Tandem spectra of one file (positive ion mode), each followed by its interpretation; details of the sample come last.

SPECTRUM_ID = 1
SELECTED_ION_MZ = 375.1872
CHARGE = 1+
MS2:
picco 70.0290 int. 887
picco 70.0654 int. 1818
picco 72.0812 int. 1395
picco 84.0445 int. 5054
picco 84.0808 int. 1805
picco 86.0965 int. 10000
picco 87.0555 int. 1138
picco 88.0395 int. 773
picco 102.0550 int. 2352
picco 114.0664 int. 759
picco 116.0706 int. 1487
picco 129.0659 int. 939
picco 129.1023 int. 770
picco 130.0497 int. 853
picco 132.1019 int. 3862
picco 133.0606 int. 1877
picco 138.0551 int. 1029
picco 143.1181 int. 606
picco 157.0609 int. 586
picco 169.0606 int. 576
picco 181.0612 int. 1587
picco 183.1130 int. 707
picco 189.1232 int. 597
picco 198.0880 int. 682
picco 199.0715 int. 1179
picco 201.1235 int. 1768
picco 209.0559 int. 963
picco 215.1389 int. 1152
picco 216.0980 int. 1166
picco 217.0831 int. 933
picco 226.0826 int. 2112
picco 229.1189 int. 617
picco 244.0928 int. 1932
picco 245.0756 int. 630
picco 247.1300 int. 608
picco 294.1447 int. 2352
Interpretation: [M+H]+ of C15H26N4O7; a weak lead is Glu-Asn-Ile, CCC(C)C(NC(=O)C(CC(N)=O)NC(=O)C(N)CCC(=O)O)C(=O)O or something close to it. Retention 0.9 min.
Fragment ions: 70.0290 = C3H4NO+ | 70.0654 = C4H8N+ | 72.0812 = C4H10N+ | 84.0445 = C4H6NO+ | 84.0808 = C5H10N+ | 86.0965 = C5H12N+ | 87.0555 = C3H7N2O+ | 88.0395 = C3H6NO2+ | 102.0550 = C4H8NO2+ | 114.0664 = C4H8N3O+ | 116.0706 = C5H10NO2+ | 129.0659 = C5H9N2O2+ | 129.1023 = C6H13N2O+ | 130.0497 = C5H8NO3+ | 132.1019 = C6H14NO2+ | 133.0606 = C4H9N2O3+ | 138.0551 = C7H8NO2+ | 143.1181 = C7H15N2O+ | 157.0609 = C6H9N2O3+ | 169.0606 = C7H9N2O3+ | 181.0612 = C8H9N2O3+ | 183.1130 = C9H15N2O2+ | 189.1232 = C8H17N2O3+ | 198.0880 = C8H12N3O3+ | 199.0715 = C8H11N2O4+ | 201.1235 = C9H17N2O3+ | 215.1389 = C10H19N2O3+ | 216.0980 = C8H14N3O4+ | 217.0831 = C8H13N2O5+ | 226.0826 = C9H12N3O4+ | 229.1189 = C10H17N2O4+ | 244.0928 = C9H14N3O5+ | 245.0756 = C9H13N2O6+ | 247.1300 = C10H19N2O5+ | 294.1447 = C14H20N3O4+ (CH7NO3 lost)

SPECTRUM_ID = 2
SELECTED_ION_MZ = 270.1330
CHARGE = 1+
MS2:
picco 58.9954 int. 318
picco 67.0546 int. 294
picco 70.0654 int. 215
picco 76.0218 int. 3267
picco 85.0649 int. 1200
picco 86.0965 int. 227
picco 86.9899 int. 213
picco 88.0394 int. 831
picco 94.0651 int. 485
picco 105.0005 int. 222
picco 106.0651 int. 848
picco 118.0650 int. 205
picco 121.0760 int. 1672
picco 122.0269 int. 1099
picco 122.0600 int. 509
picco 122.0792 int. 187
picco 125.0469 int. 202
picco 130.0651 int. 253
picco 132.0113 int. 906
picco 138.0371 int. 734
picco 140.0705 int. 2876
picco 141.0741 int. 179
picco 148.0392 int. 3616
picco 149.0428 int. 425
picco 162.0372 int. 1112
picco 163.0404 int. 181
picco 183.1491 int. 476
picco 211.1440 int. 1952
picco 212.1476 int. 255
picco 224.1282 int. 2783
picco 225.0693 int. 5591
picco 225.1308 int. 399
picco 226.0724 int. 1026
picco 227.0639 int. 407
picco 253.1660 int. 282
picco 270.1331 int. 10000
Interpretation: Tentative composition C13H20NO5+. A better scan would help confirm this. Retention 0.9 min.

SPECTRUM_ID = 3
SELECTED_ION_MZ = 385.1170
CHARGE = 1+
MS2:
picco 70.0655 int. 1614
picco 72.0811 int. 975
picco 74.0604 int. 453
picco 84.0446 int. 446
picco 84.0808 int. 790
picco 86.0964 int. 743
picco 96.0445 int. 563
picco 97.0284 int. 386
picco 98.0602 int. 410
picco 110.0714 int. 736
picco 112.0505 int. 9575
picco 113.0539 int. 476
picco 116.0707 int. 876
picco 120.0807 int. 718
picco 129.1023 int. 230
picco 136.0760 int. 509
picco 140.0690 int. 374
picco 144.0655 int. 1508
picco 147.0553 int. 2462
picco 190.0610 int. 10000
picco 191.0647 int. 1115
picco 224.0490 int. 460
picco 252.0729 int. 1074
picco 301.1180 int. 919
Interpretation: Fragments with one fitting formula: 144.0655 C6H10NO3+, 136.0760 C8H10NO+, 120.0807 C8H10N+, 116.0707 C5H10NO2+, 112.0505 C4H6N3O+, 86.0964 C5H12N+, 84.0808 C5H10N+, 72.0811 C4H10N+, 70.0655 C4H8N+. Commonly read as 70.0655 (proline immonium), though other structures fit. Ranked ion formulas (unconfirmed): C15H21N4O6S+ (93% of fragment height). Retention 0.9 min.

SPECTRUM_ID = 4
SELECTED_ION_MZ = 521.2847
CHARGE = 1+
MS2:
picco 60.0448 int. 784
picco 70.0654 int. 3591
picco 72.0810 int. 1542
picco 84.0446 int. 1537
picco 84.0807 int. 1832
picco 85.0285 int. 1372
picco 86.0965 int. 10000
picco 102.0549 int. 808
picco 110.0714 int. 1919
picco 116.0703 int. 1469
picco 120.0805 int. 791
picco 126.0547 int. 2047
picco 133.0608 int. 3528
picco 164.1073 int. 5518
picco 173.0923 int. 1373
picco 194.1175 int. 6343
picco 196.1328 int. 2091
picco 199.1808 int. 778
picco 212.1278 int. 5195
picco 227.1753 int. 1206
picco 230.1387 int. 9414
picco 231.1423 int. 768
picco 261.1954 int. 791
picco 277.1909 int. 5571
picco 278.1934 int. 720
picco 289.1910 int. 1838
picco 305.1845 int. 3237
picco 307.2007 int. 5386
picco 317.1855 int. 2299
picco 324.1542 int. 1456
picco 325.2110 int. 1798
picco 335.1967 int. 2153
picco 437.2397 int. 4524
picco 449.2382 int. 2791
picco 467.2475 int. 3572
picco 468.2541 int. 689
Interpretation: C22H41N4O10+; most likely C22H40N4O10 as [M+H]+. No structure assigned. Likely class: Carboxylic acids and derivatives. Retention 0.9 min.
Fragment ions: 60.0448 = C2H6NO+ | 70.0654 = C4H8N+ | 72.0810 = C4H10N+ | 84.0446 = C4H6NO+ | 84.0807 = C5H10N+ | 85.0285 = C4H5O2+ | 86.0965 = C5H12N+ | 102.0549 = C4H8NO2+ | 110.0714 = C5H8N3+ | 116.0703 = C5H10NO2+ | 120.0805 = C8H10N+ | 126.0547 = C6H8NO2+ | 133.0608 = C4H9N2O3+ | 164.1073 = C10H14NO+ | 173.0923 = C7H13N2O3+ | 194.1175 = C11H16NO2+ | 196.1328 = C11H18NO2+ | 199.1808 = C11H23N2O+ | 212.1278 = C11H18NO3+ | 227.1753 = C12H23N2O2+ | 230.1387 = C11H20NO4+ | 261.1954 = C16H25N2O+ | 277.1909 = C16H25N2O2+ | 307.2007 = C17H27N2O3+ | 325.2110 = C17H29N2O4+ | 468.2541 = C19H38N3O10+ (C3H3N lost)

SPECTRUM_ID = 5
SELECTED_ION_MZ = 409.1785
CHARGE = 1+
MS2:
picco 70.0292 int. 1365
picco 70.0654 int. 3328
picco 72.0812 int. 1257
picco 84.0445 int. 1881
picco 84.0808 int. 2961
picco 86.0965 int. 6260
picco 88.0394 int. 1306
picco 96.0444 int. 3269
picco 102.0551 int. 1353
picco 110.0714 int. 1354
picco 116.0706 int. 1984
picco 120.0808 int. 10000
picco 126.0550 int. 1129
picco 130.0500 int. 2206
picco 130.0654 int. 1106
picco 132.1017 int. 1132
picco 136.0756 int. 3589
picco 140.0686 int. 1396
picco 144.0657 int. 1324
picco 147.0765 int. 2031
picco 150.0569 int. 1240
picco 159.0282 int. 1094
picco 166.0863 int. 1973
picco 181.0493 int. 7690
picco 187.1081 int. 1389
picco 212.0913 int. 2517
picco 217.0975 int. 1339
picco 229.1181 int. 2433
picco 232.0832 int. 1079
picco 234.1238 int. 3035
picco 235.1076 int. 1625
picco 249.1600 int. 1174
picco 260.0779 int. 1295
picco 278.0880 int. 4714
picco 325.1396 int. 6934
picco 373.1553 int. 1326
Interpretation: Fragments with one fitting formula: 147.0765 C5H11N2O3+, 144.0657 C6H10NO3+, 130.0654 C9H8N+, 130.0500 C5H8NO3+, 120.0808 C8H10N+, 116.0706 C5H10NO2+, 102.0551 C4H8NO2+, 88.0394 C3H6NO2+, 86.0965 C5H12N+, 84.0808 C5H10N+, 84.0445 C4H6NO+, 72.0812 C4H10N+, 70.0654 C4H8N+, 70.0292 C3H4NO+. Commonly read as 120.0808 (phenylalanine immonium), 86.0965 (leucine or isoleucine immonium), 84.0808 (lysine or pipecolate immonium), though other structures fit. Retention 0.9 min.

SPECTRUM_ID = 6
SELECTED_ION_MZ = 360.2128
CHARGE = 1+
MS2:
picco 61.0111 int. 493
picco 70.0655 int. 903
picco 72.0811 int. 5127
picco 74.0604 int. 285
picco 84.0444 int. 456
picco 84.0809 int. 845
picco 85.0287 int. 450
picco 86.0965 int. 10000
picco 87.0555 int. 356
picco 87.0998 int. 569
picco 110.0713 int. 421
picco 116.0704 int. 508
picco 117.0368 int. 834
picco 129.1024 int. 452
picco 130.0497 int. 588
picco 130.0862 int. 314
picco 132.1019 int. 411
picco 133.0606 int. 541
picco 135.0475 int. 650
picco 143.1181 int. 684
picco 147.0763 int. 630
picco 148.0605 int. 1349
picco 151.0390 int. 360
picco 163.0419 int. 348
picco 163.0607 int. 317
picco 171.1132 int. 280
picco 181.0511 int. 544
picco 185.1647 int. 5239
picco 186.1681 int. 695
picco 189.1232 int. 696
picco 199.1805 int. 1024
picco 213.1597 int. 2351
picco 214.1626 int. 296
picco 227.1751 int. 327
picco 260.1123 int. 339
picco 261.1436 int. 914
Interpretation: [M+H]+ of C16H29N3O6; a weak lead is Leu-Val-Glu, CC(C)CC(N)C(=O)NC(C(=O)NC(CCC(=O)O)C(=O)O)C(C)C or something close to it. Retention 0.9 min.
Fragment ions: 70.0655 = C4H8N+ | 72.0811 = C4H10N+ | 84.0444 = C4H6NO+ | 84.0809 = C5H10N+ | 85.0287 = C4H5O2+ | 86.0965 = C5H12N+ | 110.0713 = C5H8N3+ | 116.0704 = C5H10NO2+ | 129.1024 = C6H13N2O+ | 130.0497 = C5H8NO3+ | 132.1019 = C6H14NO2+ | 133.0606 = C4H9N2O3+ | 143.1181 = C7H15N2O+ | 147.0763 = C5H11N2O3+ | 148.0605 = C5H10NO4+ | 185.1647 = C10H21N2O+ | 189.1232 = C8H17N2O3+ | 199.1805 = C11H23N2O+ | 213.1597 = C11H21N2O2+ | 261.1436 = C11H21N2O5+ (C5H9NO lost)
Candidates for C16H29N3O6 [M+H]+, with the chance of each: Leu-Val-Glu, CC(C)CC(N)C(=O)NC(C(=O)NC(CCC(=O)O)C(=O)O)C(C)C 8% | Val-Leu-Glu, CC(C)CC(NC(=O)C(N)C(C)C)C(=O)NC(CCC(=O)O)C(=O)O 6% | something else 86%

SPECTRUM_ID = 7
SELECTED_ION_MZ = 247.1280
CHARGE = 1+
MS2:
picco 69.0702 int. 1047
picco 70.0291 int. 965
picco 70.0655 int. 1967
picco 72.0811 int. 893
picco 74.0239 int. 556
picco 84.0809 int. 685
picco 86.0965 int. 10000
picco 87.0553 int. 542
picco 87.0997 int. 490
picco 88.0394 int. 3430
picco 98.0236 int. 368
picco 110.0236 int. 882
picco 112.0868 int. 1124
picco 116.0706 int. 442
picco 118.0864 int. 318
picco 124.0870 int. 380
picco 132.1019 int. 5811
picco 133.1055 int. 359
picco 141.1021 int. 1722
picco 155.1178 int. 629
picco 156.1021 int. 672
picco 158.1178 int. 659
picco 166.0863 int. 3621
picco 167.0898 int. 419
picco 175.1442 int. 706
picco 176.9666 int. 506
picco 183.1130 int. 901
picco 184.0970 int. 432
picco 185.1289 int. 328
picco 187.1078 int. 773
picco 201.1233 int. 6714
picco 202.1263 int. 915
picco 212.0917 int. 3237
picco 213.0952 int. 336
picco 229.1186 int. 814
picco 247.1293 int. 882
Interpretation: C10H19N2O5+; most likely C10H18N2O5 as [M+H]+. No structure assigned. Retention 0.9 min.
Fragment ions: 69.0702 = C5H9+ | 70.0291 = C3H4NO+ | 70.0655 = C4H8N+ | 72.0811 = C4H10N+ | 74.0239 = C2H4NO2+ | 84.0809 = C5H10N+ | 86.0965 = C5H12N+ | 87.0553 = C3H7N2O+ | 88.0394 = C3H6NO2+ | 110.0236 = C5H4NO2+ | 116.0706 = C5H10NO2+ | 132.1019 = C6H14NO2+ | 141.1021 = C7H13N2O+ | 155.1178 = C8H15N2O+ (C2H4O4 lost) | 156.1021 = C8H14NO2+ (C2H5NO3 lost) | 158.1178 = C8H16NO2+ (C2H3NO3 lost) | 166.0863 = C9H12NO2+ (CH7NO3 lost) | 175.1442 = C8H19N2O2+ (C2O3 lost) | 183.1130 = C9H15N2O2+ (CH2O2 + H2O lost) | 184.0970 = C9H14NO3+ (CH5NO2 lost) | 187.1078 = C8H15N2O3+ (C2H4O2 lost) | 201.1233 = C9H17N2O3+ (CH2O2 lost) | 212.0917 = C10H14NO4+ (H2O + NH3 lost) | 229.1186 = C10H17N2O4+ (H2O lost) | 247.1293 = C10H19N2O5+ (precursor)
Candidates for C10H18N2O5 [M+H]+, with the chance of each: Asp-Ile, CCC(C)C(NC(=O)C(N)CC(=O)O)C(=O)O 30% | aspartylleucine, CC(C)CC(NC(=O)C(N)CC(=O)O)C(=O)O 18% | something else 52%

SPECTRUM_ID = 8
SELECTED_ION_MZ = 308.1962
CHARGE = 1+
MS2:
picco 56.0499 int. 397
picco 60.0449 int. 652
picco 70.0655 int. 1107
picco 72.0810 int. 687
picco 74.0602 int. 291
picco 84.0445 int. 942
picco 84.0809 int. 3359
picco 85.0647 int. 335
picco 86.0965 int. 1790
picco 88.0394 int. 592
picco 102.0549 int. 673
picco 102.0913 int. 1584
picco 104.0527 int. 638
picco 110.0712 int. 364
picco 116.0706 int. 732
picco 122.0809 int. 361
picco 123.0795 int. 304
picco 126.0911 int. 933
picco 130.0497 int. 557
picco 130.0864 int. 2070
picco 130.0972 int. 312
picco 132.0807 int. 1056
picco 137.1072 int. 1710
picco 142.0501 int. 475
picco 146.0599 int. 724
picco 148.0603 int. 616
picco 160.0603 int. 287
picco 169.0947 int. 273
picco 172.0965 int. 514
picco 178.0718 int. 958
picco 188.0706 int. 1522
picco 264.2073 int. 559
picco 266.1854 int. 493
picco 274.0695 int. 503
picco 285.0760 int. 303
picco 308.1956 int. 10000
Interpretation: Tentative composition C16H26N3O3+. A better scan would help confirm this. Retention 0.9 min.
Fragment ions: 56.0499 = C3H6N+ | 60.0449 = C2H6NO+ | 70.0655 = C4H8N+ | 72.0810 = C4H10N+ | 74.0602 = C3H8NO+ | 84.0445 = C4H6NO+ | 84.0809 = C5H10N+ | 85.0647 = C5H9O+ | 86.0965 = C5H12N+ | 88.0394 = C3H6NO2+ | 102.0549 = C4H8NO2+ | 102.0913 = C5H12NO+ | 110.0712 = C5H8N3+ | 116.0706 = C5H10NO2+ | 122.0809 = C4H12NO3+ | 126.0911 = C7H12NO+ | 130.0497 = C5H8NO3+ | 130.0864 = C6H12NO2+ | 130.0972 = C5H12N3O+ | 132.0807 = C9H10N+ | 137.1072 = C8H13N2+ | 142.0501 = C6H8NO3+ | 146.0599 = C9H8NO+ | 172.0965 = C8H14NO3+ | 264.2073 = C15H26N3O+ (CO2 lost) | 266.1854 = C14H24N3O2+ (C2H2O lost) | 308.1956 = C16H26N3O3+ (precursor)

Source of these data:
Species: Mus musculus
Instrument: Q Exactive
Study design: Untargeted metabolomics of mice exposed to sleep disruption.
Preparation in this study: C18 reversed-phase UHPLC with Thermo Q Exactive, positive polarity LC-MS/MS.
Strain: C57BL/6N
Method: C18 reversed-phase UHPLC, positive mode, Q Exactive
Treatment: sleep disruption (group not specified)
Dataset: ONR MouseStudy
